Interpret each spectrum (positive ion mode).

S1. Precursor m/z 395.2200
[79.055|19% C6H7+; 81.070|45% C6H9+; 93.070|30% C7H9+; 95.049|23% C6H7O+; 95.086|20% C7H11+; 105.070|22% C8H9+; 107.086|27% C8H11+; 109.065|36% C7H9O+; 119.086|21% C9H11+; 121.101|29% C9H13+; 123.080|45% C8H11O+; 131.086|26% C10H11+; 133.101|17% C10H13+; 135.081|21% C9H11O+; 145.101|26% C11H13+; 149.096|29% C10H13O+; 159.117|22% C12H15+; 163.112|23% C11H15O+; 171.117|17% C13H15+; 273.185|53% C18H25O2+ (CH11ClO4 lost); 291.195|100% C18H27O3+ (CH9ClO3 lost); 305.211|64% C19H29O3+ (H7ClO3 lost)]
Call: Tentative composition C19H36ClO6+. Another ion of the same compound would help confirm this. Estimated probability 0.53. Observed at 8.2 min.

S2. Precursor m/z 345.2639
[79.054|22% C6H7+; 81.070|51% C6H9+; 85.101|40% C6H13+; 93.070|44% C7H9+; 95.085|58% C7H11+; 97.065|16% C6H9O+; 97.101|19% C7H13+; 99.080|26% C6H11O+; 107.085|29% C8H11+; 113.096|48% C7H13O+; 121.101|94% C9H13+; 131.085|18% C10H11+; 139.112|78% C9H15O+; 147.117|31% C11H15+ (C8H22O5 lost); 149.096|29% C10H13O+ (C9H24O4 lost); 155.107|23% C9H15O2+ (C10H22O3 lost); 165.127|29% C11H17O+ (C8H20O4 lost); 183.138|32% C11H19O2+ (C8H18O3 lost); 217.143|32% C11H21O4+ (C8H16O lost); 277.216|100% C18H29O2+ (CH8O3 lost); 295.226|33% C18H31O3+ (CH6O2 lost); 309.242|45% C19H33O3+ (2 H2O lost)]
Call: A weak lead: FA 18:1;O3 methyl ester, C19H36O5, [M+H]+. Estimated probability 0.54. Observed at 9.6 min.

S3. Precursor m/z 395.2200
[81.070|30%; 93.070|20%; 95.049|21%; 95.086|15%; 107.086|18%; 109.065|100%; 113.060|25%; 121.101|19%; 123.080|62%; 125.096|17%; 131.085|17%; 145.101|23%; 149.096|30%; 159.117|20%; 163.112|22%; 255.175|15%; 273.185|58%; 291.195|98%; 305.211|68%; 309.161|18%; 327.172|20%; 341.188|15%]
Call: Neutral losses: 3 H2O to 341.188. By mass alone: 163.112 C11H15O+, 159.117 C12H15+, 149.096 C10H13O+, 145.101 C11H13+, 131.085 C10H11+, 125.096 C8H13O+, 123.080 C8H11O+, 121.101 C9H13+, 113.060 C6H9O2+, 109.065 C7H9O+, 107.086 C8H11+, 95.086 C7H11+, 95.049 C6H7O+, 93.070 C7H9+, 81.070 C6H9+. Formula: undetermined. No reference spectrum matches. Observed at 8.7 min.

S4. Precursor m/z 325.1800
[81.070|32% C6H9+; 93.070|12% C7H9+; 95.085|20% C7H11+; 101.060|43% C5H9O2+; 105.070|16% C8H9+; 109.101|32% C8H13+; 111.044|29% C6H7O2+; 113.060|14% C6H9O2+; 119.085|31% C9H11+; 129.055|31% C6H9O3+ (C15H16 lost); 133.101|17% C10H13+ (C11H12O3 lost); 137.096|15% C9H13O+ (C12H12O2 lost); 141.091|12% C8H13O2+ (C13H12O lost); 161.132|27% C12H17+ (C9H8O3 lost); 175.148|46% C13H19+ (C8H6O3 lost); 177.127|14% C12H17O+ (C9H8O2 lost); 185.132|14% C14H17+ (C7H8O3 lost); 193.159|23% C13H21O+ (C8H4O2 lost); 203.143|36% C14H19O+ (C7H6O2 lost); 221.154|100% C14H21O2+ (C7H4O lost); 239.164|41%; 257.130|19%]
Call: Tentative composition C21H25O3+. A better scan would help confirm this. Estimated probability 0.88. Observed at 8.0 min.

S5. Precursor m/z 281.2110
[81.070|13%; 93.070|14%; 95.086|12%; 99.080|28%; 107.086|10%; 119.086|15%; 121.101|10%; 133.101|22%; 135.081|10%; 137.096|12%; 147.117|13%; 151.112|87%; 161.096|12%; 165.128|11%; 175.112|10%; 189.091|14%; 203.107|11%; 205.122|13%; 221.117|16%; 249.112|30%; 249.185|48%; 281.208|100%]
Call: Neutral losses: CH4O to 249.185. By mass alone: 165.128 C11H17O+, 151.112 C10H15O+, 147.117 C11H15+, 137.096 C9H13O+, 135.081 C9H11O+, 133.101 C10H13+, 121.101 C9H13+, 119.086 C9H11+, 107.086 C8H11+, 99.080 C6H11O+, 95.086 C7H11+, 93.070 C7H9+, 81.070 C6H9+. Formula: undetermined. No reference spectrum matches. Observed at 8.3 min.

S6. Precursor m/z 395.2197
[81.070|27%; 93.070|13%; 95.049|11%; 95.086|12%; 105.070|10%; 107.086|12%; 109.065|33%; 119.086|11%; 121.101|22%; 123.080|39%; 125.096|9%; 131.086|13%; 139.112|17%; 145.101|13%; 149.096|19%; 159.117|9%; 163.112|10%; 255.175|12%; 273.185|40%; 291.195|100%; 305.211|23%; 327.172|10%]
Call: By mass alone: 163.112 C11H15O+, 159.117 C12H15+, 149.096 C10H13O+, 145.101 C11H13+, 139.112 C9H15O+, 131.086 C10H11+, 125.096 C8H13O+, 123.080 C8H11O+, 121.101 C9H13+, 119.086 C9H11+, 109.065 C7H9O+, 107.086 C8H11+, 105.070 C8H9+, 95.086 C7H11+, 95.049 C6H7O+, 93.070 C7H9+, 81.070 C6H9+. Tentative formulas, best first: C23H32NaO4+ (100% of fragment height). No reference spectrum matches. Observed at 8.4 min.

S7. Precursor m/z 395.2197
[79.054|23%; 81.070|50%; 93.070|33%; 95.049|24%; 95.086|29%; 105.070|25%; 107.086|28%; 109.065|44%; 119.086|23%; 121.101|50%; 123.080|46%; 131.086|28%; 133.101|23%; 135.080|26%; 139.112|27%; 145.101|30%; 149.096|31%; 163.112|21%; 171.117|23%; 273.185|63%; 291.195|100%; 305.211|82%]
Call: By mass alone: 171.117 C13H15+, 163.112 C11H15O+, 149.096 C10H13O+, 145.101 C11H13+, 139.112 C9H15O+, 135.080 C9H11O+, 133.101 C10H13+, 131.086 C10H11+, 123.080 C8H11O+, 121.101 C9H13+, 119.086 C9H11+, 109.065 C7H9O+, 107.086 C8H11+, 105.070 C8H9+, 95.086 C7H11+, 95.049 C6H7O+, 93.070 C7H9+, 81.070 C6H9+, 79.054 C6H7+. Tentative formulas, best first: C23H32NaO4+ (100% of fragment height). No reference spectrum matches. Observed at 8.1 min.

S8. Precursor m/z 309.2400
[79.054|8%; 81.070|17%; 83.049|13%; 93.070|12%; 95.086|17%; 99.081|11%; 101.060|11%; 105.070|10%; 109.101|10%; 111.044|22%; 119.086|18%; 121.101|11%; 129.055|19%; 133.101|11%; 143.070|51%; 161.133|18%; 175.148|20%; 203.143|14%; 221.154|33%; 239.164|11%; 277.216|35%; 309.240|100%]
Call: By mass alone: 109.101 C8H13+, 105.070 C8H9+, 101.060 C5H9O2+, 99.081 C6H11O+, 95.086 C7H11+, 93.070 C7H9+, 83.049 C5H7O+, 81.070 C6H9+, 79.054 C6H7+. Formula: undetermined. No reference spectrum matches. Observed at 9.8 min.

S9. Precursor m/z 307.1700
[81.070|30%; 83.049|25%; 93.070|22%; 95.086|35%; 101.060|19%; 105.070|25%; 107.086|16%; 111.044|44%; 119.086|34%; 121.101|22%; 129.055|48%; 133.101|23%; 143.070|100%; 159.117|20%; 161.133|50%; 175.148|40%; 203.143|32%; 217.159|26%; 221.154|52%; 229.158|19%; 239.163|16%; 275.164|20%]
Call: By mass alone: 161.133 C12H17+, 159.117 C12H15+, 143.070 C7H11O3+, 133.101 C10H13+, 129.055 C6H9O3+, 121.101 C9H13+, 119.086 C9H11+, 111.044 C6H7O2+, 107.086 C8H11+, 105.070 C8H9+, 101.060 C5H9O2+, 95.086 C7H11+, 93.070 C7H9+, 83.049 C5H7O+, 81.070 C6H9+. Formula: undetermined. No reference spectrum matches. Observed at 9.8 min.

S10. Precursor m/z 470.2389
[83.086|11% C6H11+; 101.060|9% C5H9O2+; 111.080|8% C7H11O+; 117.055|100% C5H9O3+; 143.107|57% C8H15O2+; 155.107|12% C9H15O2+; 161.081|12% C7H13O4+; 283.134|9%; 297.149|7%; 325.144|8% C20H21O4+ (C3H15NO5 lost); 343.156|11%; 357.171|8% C21H25O5+ (C2H11NO4 lost); 361.128|7%; 371.149|7% C21H23O6+ (C2H13NO3 lost); 375.141|7%; 375.183|9%; 393.197|7%; 403.178|12%; 417.188|6%; 421.148|10%; 421.197|11%; 435.205|10%]
Call: Tentative composition C23H36NO9+. Estimated probability 0.76. Observed at 8.0 min.

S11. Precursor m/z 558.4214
[81.070|4% C6H9+; 87.044|5% C4H7O2+; 89.060|4% C4H9O2+; 95.049|4%; 99.081|6% C6H11O+; 101.096|6% C6H13O+; 109.065|4% C7H9O+; 115.075|14% C6H11O2+; 117.091|100% C6H13O2+; 124.076|4%; 175.133|45% C9H19O3+; 219.188|16%; 220.191|8%; 233.175|18% C12H25O4+; 291.216|4%; 340.218|5%; 447.347|10%; 448.349|4%]
Call: Tentatively PPG (9), CC(O)COC(C)COC(C)COC(C)COC(C)COC(C)COC(C)COC(C)COC(C)CO (C27H56O10, [M+NH4]+). Class: Organooxygen compounds. Estimated probability 0.64. Observed at 8.5 min.
Chance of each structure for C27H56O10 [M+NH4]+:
  0.64 PPG (9), CC(O)COC(C)COC(C)COC(C)COC(C)COC(C)COC(C)COC(C)COC(C)CO
  0.36 none of these

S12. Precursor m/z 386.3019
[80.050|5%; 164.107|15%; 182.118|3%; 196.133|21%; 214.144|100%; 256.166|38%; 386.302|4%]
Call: Tentative formulas, best first: C20H40N3O4+ (100% of fragment height). Top candidate: [M+H]+ of C20H39N3O4. If C20H40N3O4+: fragments: 256.166 C12H22N3O3+, 214.144 C11H20NO3+, 196.133 C11H18NO2+, 164.107 C10H14NO+, 80.050 C5H6N+. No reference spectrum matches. Observed at 9.2 min.

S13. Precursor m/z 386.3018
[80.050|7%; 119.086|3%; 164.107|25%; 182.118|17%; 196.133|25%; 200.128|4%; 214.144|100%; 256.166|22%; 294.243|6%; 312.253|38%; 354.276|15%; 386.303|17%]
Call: Neutral losses: CH4O to 354.276. Tentative formulas, best first: C20H40N3O4+ (100% of fragment height). Top candidate: [M+H]+ of C20H39N3O4. If C20H40N3O4+: fragment formulas: 354.276 C19H36N3O3+, 312.253 C18H34NO3+, 294.243 C18H32NO2+, 256.166 C12H22N3O3+, 214.144 C11H20NO3+, 196.133 C11H18NO2+, 182.118 C10H16NO2+, 164.107 C10H14NO+, 80.050 C5H6N+. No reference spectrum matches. Observed at 9.1 min.

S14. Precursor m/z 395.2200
[81.070|28% C6H9+; 93.070|26% C7H9+; 95.049|18% C6H7O+; 95.086|17% C7H11+; 107.086|18% C8H11+; 109.065|100% C7H9O+; 113.060|27% C6H9O2+; 119.086|19% C9H11+; 121.101|21% C9H13+; 123.080|46% C8H11O+; 131.086|21% C10H11+; 135.081|19% C9H11O+; 145.101|27% C11H13+; 149.096|27% C10H13O+; 159.117|20% C12H15+; 163.112|20% C11H15O+; 255.175|16% C18H23O+ (C5H9NaO3 lost); 273.185|63% C18H25O2+ (C5H7NaO2 lost); 291.195|92% C18H27O3+ (C5H5NaO lost); 305.211|59% C19H29O3+ (C4H3NaO lost); 309.162|18%; 327.171|20%]
Call: Tentative composition C23H32NaO4+. Another ion of the same compound would help confirm this. Estimated probability 0.63. Observed at 8.9 min.

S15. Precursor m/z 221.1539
[95.086|24% C7H11+ (C7H10O2 lost); 105.070|29% C8H9+ (C6H12O2 lost); 107.086|19% C8H11+ (C6H10O2 lost); 111.080|21% C7H11O+ (C7H10O lost); 119.086|48% C9H11+ (C5H10O2 lost); 123.081|27% C8H11O+ (C6H10O lost); 133.101|45% C10H13+ (C4H8O2 lost); 136.076|74%; 137.079|100%; 147.081|28% C10H11O+ (C4H10O lost); 147.117|28% C11H15+ (C3H6O2 lost); 161.060|26%; 161.096|64% C11H13O+ (C3H8O lost); 161.133|53% C12H17+ (C2H4O2 lost); 175.112|27% C12H15O+ (C2H6O lost); 175.148|27% C13H19+ (CH2O2 lost); 179.126|65%; 189.091|30%; 193.159|30% C13H21O+ (CO lost); 203.107|21%; 203.143|25% C14H19O+ (H2O lost); 221.154|84% precursor]
Call: The ion is C14H21O2+. Estimated probability 1.00. Observed at 8.3 min.

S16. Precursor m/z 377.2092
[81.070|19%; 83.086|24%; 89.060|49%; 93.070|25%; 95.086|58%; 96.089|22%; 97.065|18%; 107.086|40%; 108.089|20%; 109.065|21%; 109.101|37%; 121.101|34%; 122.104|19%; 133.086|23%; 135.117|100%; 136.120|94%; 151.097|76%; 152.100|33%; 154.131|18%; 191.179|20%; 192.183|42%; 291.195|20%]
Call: By mass alone: 151.097 C6H15O4+, 135.117 C10H15+, 133.086 C6H13O3+, 121.101 C9H13+, 109.101 C8H13+, 109.065 C7H9O+, 107.086 C8H11+, 97.065 C6H9O+, 95.086 C7H11+, 93.070 C7H9+, 89.060 C4H9O2+, 83.086 C6H11+, 81.070 C6H9+. Formula: undetermined. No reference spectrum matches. Observed at 9.7 min.

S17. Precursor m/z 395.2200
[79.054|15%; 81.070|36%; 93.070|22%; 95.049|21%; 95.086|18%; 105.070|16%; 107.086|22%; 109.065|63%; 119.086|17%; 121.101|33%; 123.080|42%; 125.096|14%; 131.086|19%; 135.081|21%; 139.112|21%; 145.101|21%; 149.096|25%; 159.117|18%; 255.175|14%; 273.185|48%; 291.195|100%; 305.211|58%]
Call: By mass alone: 159.117 C12H15+, 149.096 C10H13O+, 145.101 C11H13+, 139.112 C9H15O+, 135.081 C9H11O+, 131.086 C10H11+, 125.096 C8H13O+, 123.080 C8H11O+, 121.101 C9H13+, 119.086 C9H11+, 109.065 C7H9O+, 107.086 C8H11+, 105.070 C8H9+, 95.086 C7H11+, 95.049 C6H7O+, 93.070 C7H9+, 81.070 C6H9+, 79.054 C6H7+. Formula: undetermined. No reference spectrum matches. Observed at 8.6 min.

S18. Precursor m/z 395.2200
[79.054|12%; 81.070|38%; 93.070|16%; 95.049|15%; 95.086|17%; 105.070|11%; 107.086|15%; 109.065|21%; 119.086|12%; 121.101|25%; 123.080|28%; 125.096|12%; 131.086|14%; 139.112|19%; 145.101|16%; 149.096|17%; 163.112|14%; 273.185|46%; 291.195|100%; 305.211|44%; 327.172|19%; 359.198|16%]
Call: Neutral losses: 2 H2O to 359.198. By mass alone: 163.112 C11H15O+, 149.096 C10H13O+, 145.101 C11H13+, 139.112 C9H15O+, 131.086 C10H11+, 125.096 C8H13O+, 123.080 C8H11O+, 121.101 C9H13+, 119.086 C9H11+, 109.065 C7H9O+, 107.086 C8H11+, 105.070 C8H9+, 95.086 C7H11+, 95.049 C6H7O+, 93.070 C7H9+, 81.070 C6H9+, 79.054 C6H7+. Formula: undetermined. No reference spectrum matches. Observed at 8.8 min.

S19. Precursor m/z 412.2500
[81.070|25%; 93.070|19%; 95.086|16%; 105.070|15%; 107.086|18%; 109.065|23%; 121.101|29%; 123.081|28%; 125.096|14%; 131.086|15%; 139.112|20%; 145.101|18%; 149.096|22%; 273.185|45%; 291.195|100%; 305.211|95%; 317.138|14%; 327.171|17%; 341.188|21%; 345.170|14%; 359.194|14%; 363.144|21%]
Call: By mass alone: 149.096 C10H13O+, 145.101 C11H13+, 139.112 C9H15O+, 131.086 C10H11+, 125.096 C8H13O+, 123.081 C8H11O+, 121.101 C9H13+, 109.065 C7H9O+, 107.086 C8H11+, 105.070 C8H9+, 95.086 C7H11+, 93.070 C7H9+, 81.070 C6H9+. Formula: undetermined. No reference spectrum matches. Observed at 8.1 min.

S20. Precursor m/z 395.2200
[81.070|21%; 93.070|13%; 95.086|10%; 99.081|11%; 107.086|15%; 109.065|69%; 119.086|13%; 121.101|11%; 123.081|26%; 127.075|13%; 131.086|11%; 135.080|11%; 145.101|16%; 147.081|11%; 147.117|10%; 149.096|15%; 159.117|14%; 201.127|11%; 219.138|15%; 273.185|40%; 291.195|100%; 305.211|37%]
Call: By mass alone: 159.117 C12H15+, 149.096 C10H13O+, 147.117 C11H15+, 145.101 C11H13+, 135.080 C9H11O+, 131.086 C10H11+, 127.075 C7H11O2+, 123.081 C8H11O+, 121.101 C9H13+, 119.086 C9H11+, 109.065 C7H9O+, 107.086 C8H11+, 99.081 C6H11O+, 95.086 C7H11+, 93.070 C7H9+, 81.070 C6H9+. Formula: undetermined. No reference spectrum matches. Observed at 8.3 min.

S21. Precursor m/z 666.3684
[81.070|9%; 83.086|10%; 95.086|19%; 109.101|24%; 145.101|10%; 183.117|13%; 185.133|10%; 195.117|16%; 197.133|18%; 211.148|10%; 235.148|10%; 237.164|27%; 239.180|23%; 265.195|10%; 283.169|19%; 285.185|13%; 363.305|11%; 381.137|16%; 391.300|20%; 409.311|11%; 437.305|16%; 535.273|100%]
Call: By mass alone: 145.101 C11H13+, 109.101 C8H13+, 95.086 C7H11+, 83.086 C6H11+, 81.070 C6H9+. Formula: undetermined. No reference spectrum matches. Observed at 9.3 min.

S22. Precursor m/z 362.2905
[81.070|16% C6H9+; 85.101|36% C6H13+; 93.070|15% C7H9+; 95.086|27% C7H11+; 97.101|12% C7H13+; 99.080|13% C6H11O+; 107.086|15% C8H11+; 113.096|59% C7H13O+; 121.101|31% C9H13+; 125.096|17% C8H13O+; 139.112|31% C9H15O+; 147.117|14% C11H15+; 149.096|17% C10H13O+; 165.128|19% C11H17O+ (C8H23NO4 lost); 167.107|12% C10H15O2+ (C9H25NO3 lost); 183.138|16% C11H19O2+ (C8H21NO3 lost); 185.117|22% C10H17O3+ (C9H23NO2 lost); 217.143|20% C11H21O4+ (C8H19NO lost); 259.206|14% C18H27O+ (CH13NO4 lost); 277.216|100% C18H29O2+ (CH11NO3 lost); 295.226|89% C18H31O3+ (CH9NO2 lost); 309.242|83% C19H33O3+ (2 H2O + NH3 lost)]
Call: A weak lead: FA 18:1;O3 methyl ester, C19H36O5, [M+NH4]+. Estimated probability 0.56. Observed at 9.7 min.

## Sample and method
Source given for the study: environmental samples
Instrument: Q Exactive
Study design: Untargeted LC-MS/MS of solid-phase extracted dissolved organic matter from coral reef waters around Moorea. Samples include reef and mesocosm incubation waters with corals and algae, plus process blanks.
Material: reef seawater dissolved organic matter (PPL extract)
Extract: solid-phase extraction (PPL)
Setting: coral reef, Moorea
Data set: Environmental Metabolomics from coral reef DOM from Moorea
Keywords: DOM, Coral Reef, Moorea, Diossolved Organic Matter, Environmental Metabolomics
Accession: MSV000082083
